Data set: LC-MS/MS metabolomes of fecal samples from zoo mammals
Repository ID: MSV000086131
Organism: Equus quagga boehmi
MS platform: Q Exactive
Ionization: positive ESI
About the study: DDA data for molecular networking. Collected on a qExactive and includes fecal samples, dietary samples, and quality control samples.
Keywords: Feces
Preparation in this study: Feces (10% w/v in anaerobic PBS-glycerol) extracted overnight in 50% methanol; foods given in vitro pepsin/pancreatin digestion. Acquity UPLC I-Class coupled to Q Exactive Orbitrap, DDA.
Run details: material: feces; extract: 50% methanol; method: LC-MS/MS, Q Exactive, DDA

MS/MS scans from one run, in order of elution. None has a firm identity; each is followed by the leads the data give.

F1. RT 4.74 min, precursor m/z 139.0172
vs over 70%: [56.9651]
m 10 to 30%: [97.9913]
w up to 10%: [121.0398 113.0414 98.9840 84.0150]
Probably not a sample metabolite as such: calcium adduct ion, CaC4H7N2O+.

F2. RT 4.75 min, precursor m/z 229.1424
vs over 70%: [229.1427 [C12H21O4+ precursor] 147.1167 [C11H15+ (loss of CH6O4)]]
s 30 to 70%: [209.0598 165.1273 [C11H17O+ (loss of CH2O2 + H2O)] 164.9844 115.0865]
m 10 to 30%: [193.1223 [C12H17O2+ (loss of 2 H2O)] 188.0003 175.1116 [C12H15O+ (loss of 3 H2O)] 157.1013 [C12H13+ (loss of H8O4)] 123.1166 [C9H15+ (loss of C3H6O4)] 121.1012 [C9H13+ (loss of C3H8O4)] 119.0856 [C9H11+ (loss of C3H10O4)] 113.9637 105.0700 [C8H9+ (loss of C4H12O4)] 81.0699 [C6H9+ (loss of C6H12O4)]]
w up to 10%: [211.1322 [C12H19O3+ (loss of H2O)] 199.0075 187.0157 155.0290 133.1007 [C10H13+ (loss of C2H8O4)] 131.9738 116.9632 107.0852 [C8H11+ (loss of C4H10O4)] 99.0804 [C6H11O+ (loss of C6H10O3)] 97.0646 [C6H9O+ (loss of C6H12O3)] 95.0853 [C7H11+ (loss of C5H10O4)] 91.0541 [C7H7+ (loss of C5H14O4)] 67.0544 [C5H7+ (loss of C7H14O4)]]
Likely the lipid FA 12:2;O2 (C12H20O4, [M+H]+).

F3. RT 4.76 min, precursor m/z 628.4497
vs over 70%: [228.1592 [C12H22NO3+]]
s 30 to 70%: [628.4532 [C33H62N3O8+ precursor] 568.4289 384.2737 [C21H38NO5+] 324.2528 [C19H34NO3+]]
m 10 to 30%: [567.4172 351.2716 350.2692 [C21H36NO3+]]
Tentative composition C33H62N3O8+.

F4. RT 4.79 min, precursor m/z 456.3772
vs over 70%: [456.3788 [C25H50N3O4+ precursor]]
m 10 to 30%: [311.3060 [C19H39N2O+ (loss of C6H11NO3)] 200.1283 [C10H18NO3+]]
w up to 10%: [438.2842 328.3325 [C19H42N3O+ (loss of C6H8O3)] 285.2166 [C15H29N2O3+ (loss of C10H21NO)] 257.2577 [C15H33N2O+ (loss of C10H17NO3)] 239.1209 212.2013 [C13H26NO+] 177.8114 140.1433 [C9H18N+] 128.0695 121.9790 109.1012 [C8H13+] 107.0854 [C8H11+] 95.0857 [C7H11+] 86.0963 [C5H12N+] 85.0645 [C5H9O+]]
Ion C25H50N3O4+, likely [M+H]+ of C25H49N3O4; structure open. This scan alone may not settle the call.
Ranked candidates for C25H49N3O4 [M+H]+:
  CCCCCCCCCCC(=O)NCCCCNCCCCCNC(=O)CCCC(=O)O (in silico): 0.15
  none of these: 0.85

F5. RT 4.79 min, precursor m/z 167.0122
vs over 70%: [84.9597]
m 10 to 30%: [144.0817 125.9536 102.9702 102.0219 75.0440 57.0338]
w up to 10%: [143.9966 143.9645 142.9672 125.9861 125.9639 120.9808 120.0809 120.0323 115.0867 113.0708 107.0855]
Probably not a sample metabolite as such: calcium adduct ion, CaC5H7N2O2+.

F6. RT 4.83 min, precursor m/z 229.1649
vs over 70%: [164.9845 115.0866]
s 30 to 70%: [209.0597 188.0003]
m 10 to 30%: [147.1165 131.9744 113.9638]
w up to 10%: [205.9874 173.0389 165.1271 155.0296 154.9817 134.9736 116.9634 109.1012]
The ion is C10H21N4O2+. This scan alone may not settle the call. Much of the strong signal is not assigned to this ion.

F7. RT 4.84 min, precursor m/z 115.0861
vs over 70%: [115.0865 [C5H11N2O+ precursor]]
m 10 to 30%: [87.0916 [C4H11N2+ (loss of CO)] 58.0654 [C3H8N+ (loss of C2H3NO)]]
w up to 10%: [56.0498 [C3H6N+ (loss of C2H5NO)]]
Tentatively 1,3-Dimethyl-2-imidazolidinone, CN1CCN(C)C1=O (C5H10N2O, [M+H]+).
Ranked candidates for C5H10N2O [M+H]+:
  1,3-Dimethyl-2-imidazolidinone, CN1CCN(C)C1=O: 0.68
  1-methylpiperazin-2-one, CN1CCNCC1=O: 0.07
  none of these: 0.25

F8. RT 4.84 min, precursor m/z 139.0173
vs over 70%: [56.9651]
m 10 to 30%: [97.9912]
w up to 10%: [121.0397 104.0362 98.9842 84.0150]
Probably not a sample metabolite as such: calcium adduct ion, CaC4H7N2O+.

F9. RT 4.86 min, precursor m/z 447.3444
vs over 70%: [271.2055 [C19H27O+ (loss of C9H20O3)]]
s 30 to 70%: [289.2155 [C19H29O2+ (loss of C9H18O2)] 253.1947]
m 10 to 30%: [411.2899 159.1167 [C12H15+] 147.1169 [C11H15+] 137.0458 109.0647 [C7H9O+]]
w up to 10%: [432.3947 429.3025 393.2774 269.1902 255.2099 [C19H27+ (loss of C9H20O4)] 251.1793 225.0896 179.1069 [C11H15O2+] 171.1176 [C13H15+] 165.0905 [C10H13O2+] 161.1327 [C12H17+] 161.0961 [C11H13O+] 159.0411 157.1013 [C12H13+] 145.1016 [C11H13+] 143.0857 [C11H11+] 133.1011 [C10H13+] 131.0852 [C10H11+] 125.0961 [C8H13O+] 121.1009 [C9H13+] 105.0701 [C8H9+] 101.0599 [C5H9O2+] 97.1009 [C7H13+] 95.0857 [C7H11+] 85.0647 [C5H9O+] 81.0697 [C6H9+]]
Tentative composition C28H47O4+.

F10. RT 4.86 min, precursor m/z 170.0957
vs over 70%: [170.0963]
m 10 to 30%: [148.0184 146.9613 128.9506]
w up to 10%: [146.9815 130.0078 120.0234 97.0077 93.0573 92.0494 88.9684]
Tentative composition C12H12N+. May be an in-source fragment.

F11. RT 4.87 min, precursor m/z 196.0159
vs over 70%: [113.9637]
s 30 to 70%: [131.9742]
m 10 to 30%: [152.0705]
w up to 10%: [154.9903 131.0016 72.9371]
Probably not a sample metabolite as such: iron adduct ion, FeC6H10N3O+.

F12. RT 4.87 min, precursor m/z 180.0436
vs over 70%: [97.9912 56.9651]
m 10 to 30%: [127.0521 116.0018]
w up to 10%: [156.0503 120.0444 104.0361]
Probably not a sample metabolite as such: calcium adduct ion, CaC6H10N3O+.

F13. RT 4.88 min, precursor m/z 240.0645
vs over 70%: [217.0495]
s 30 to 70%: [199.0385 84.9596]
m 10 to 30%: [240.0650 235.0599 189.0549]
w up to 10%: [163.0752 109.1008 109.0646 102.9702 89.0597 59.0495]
Probably not a sample metabolite as such: calcium adduct ion, CaC8H14N3O3+.

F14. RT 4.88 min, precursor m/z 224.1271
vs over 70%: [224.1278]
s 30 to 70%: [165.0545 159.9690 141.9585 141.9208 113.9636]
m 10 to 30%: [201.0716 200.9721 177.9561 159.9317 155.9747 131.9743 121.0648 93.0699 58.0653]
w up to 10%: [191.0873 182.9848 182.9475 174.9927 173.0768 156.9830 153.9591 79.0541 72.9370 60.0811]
Tentative composition C12H18NO3+. The call may need more than this one scan. Much of the strong signal is not assigned to this ion.

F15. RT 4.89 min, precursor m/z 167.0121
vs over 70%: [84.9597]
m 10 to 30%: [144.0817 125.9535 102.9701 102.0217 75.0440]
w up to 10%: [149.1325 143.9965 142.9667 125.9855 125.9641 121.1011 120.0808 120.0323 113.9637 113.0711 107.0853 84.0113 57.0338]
Probably not a sample metabolite as such: calcium adduct ion, CaC5H7N2O2+.
